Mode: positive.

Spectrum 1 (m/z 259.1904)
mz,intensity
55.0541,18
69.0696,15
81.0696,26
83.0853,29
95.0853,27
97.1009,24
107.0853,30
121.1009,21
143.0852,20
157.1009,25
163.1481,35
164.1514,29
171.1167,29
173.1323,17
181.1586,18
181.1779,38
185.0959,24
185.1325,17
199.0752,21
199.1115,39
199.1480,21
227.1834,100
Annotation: Tentative composition C14H27O4+. Confidence 0.64. Elutes at 8.6 min.

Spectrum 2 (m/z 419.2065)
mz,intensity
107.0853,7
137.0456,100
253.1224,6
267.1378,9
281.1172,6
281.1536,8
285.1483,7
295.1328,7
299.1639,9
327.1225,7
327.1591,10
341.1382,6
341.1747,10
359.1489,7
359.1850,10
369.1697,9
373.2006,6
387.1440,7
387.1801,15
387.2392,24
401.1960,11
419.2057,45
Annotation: Mass differences fit H2O to 401.1960, CH4O to 387.1801. Tentative composition C23H31O7+. Elutes at 8.7 min.

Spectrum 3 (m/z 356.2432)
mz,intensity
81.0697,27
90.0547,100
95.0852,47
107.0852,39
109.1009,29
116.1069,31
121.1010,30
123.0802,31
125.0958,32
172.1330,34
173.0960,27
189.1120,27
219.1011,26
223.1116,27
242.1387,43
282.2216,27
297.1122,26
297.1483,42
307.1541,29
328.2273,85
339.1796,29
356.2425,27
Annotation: Tentative composition C19H34NO5+. Confidence 0.82. Elutes at 8.9 min.

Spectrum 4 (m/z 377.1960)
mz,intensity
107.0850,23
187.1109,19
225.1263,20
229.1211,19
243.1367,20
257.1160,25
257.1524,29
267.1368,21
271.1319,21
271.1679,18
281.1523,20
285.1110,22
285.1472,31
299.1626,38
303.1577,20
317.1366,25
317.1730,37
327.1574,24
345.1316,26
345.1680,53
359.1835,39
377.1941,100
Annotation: Mass differences fit CH4O to 345.1680. Ion C21H29O6+, likely [M+H]+ of C21H28O6; structure open. Confidence 0.86. Elutes at 8.9 min.

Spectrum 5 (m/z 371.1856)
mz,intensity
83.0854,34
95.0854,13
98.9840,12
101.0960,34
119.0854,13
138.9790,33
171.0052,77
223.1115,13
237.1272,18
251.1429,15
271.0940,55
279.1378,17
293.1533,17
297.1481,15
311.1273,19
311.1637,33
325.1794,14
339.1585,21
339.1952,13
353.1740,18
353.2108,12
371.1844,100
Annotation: Mass differences fit H2O to 353.1740, CH4O to 339.1585, CH2O2 to 325.1794, C2H4O2 to 311.1637. Tentative composition C22H27O5+. Confidence 0.52. Elutes at 9.1 min.

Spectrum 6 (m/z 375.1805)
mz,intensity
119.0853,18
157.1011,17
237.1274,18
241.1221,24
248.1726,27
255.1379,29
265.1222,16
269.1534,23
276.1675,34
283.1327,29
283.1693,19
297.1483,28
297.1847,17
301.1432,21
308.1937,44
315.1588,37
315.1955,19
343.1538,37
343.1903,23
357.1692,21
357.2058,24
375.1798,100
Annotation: Mass differences fit H2O to 357.1692, CH4O to 343.1538, C2H4O2 to 315.1588. Ion formula C21H27O6+; adduct and structure open. Confidence 0.96. Elutes at 9.2 min.

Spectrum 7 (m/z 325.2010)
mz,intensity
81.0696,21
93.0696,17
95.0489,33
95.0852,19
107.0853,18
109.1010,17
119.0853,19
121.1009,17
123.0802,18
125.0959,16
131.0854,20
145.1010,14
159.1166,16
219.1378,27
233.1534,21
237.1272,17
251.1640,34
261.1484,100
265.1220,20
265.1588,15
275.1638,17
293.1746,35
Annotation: Mass differences fit CH4O to 293.1746. Ion C18H29O5+, likely [M+H]+ of C18H28O5; structure open. Confidence 0.71. Elutes at 9.2 min.

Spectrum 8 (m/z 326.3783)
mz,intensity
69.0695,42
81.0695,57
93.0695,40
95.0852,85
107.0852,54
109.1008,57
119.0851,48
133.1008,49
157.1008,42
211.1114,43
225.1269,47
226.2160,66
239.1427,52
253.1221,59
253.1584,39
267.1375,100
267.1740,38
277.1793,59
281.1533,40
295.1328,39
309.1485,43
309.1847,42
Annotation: Tentative composition C22H48N+. The call may need more than this one scan. Some main peaks are unassigned, so the spectrum may be mixed. Elutes at 9.3 min.

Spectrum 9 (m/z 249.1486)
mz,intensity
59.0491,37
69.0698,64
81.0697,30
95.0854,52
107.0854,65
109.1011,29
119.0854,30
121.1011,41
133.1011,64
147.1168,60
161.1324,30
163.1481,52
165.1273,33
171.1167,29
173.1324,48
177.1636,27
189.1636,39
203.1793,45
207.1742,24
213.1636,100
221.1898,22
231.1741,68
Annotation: Mass differences fit C3H2O3 to 163.1481. Ion formula C15H21O3+; adduct and structure open. Confidence 0.94. Elutes at 9.6 min.

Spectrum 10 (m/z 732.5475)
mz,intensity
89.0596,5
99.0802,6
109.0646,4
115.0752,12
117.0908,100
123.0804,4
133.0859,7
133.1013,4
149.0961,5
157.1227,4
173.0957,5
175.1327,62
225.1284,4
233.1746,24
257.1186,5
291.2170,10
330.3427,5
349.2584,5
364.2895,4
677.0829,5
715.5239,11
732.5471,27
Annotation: [M+NH4]+ of C36H74O13; best candidate, uncertain: PPG (12), CC(O)COC(C)COC(C)COC(C)COC(C)COC(C)COC(C)COC(C)COC(C)COC(C)COC(C)COC(C)CO. Likely class: Organooxygen compounds. Confidence 0.64. Elutes at 9.6 min.
Ranked candidates for C36H74O13 [M+NH4]+: PPG (12), CC(O)COC(C)COC(C)COC(C)COC(C)COC(C)COC(C)COC(C)COC(C)COC(C)COC(C)COC(C)CO, p=0.64; not listed, p=0.36

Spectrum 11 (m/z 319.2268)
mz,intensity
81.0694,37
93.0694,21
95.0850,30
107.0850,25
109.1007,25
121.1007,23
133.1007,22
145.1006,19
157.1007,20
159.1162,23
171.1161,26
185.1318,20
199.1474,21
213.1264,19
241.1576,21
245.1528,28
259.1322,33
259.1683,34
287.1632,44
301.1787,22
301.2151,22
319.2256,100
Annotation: Mass differences fit H2O to 301.2151. Ion formula C20H31O3+; adduct and structure open. Confidence 1.00. Elutes at 9.7 min.

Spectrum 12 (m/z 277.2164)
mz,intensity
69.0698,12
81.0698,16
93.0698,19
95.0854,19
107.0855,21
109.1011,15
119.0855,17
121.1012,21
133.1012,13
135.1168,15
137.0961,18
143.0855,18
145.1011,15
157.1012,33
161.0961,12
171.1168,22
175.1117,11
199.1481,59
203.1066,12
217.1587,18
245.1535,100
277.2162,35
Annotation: Ion formula C18H29O2+; adduct and structure open. Confidence 1.00. Elutes at 9.7 min.

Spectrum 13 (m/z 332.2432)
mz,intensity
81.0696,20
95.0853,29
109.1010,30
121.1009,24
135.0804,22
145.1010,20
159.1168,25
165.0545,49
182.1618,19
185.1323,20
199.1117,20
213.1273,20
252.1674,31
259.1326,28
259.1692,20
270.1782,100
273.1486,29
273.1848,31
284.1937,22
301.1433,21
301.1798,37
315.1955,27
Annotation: Tentative composition C17H34NO5+. Some main peaks are unassigned, so the spectrum may be mixed. Elutes at 9.8 min.

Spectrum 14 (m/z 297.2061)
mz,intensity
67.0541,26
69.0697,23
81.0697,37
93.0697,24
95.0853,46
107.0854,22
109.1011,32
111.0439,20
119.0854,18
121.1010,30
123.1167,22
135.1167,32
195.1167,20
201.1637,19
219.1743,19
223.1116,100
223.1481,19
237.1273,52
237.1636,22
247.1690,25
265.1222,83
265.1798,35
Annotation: Mass differences fit CH4O to 265.1798. Ion formula C17H29O4+; adduct and structure open. A better scan would help confirm this. Confidence 0.96. Elutes at 10.0 min.

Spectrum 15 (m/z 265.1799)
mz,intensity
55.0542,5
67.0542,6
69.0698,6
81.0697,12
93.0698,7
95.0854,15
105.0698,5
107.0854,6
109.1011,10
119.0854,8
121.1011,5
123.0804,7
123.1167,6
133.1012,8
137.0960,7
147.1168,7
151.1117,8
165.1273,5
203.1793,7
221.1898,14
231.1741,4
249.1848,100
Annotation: Mass differences fit CO2 to 221.1898. Ion formula C16H25O3+; adduct and structure open. A better scan would help confirm this. Elutes at 10.1 min.

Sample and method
Mass spectrometer: Orbitrap Fusion Lumos
Method: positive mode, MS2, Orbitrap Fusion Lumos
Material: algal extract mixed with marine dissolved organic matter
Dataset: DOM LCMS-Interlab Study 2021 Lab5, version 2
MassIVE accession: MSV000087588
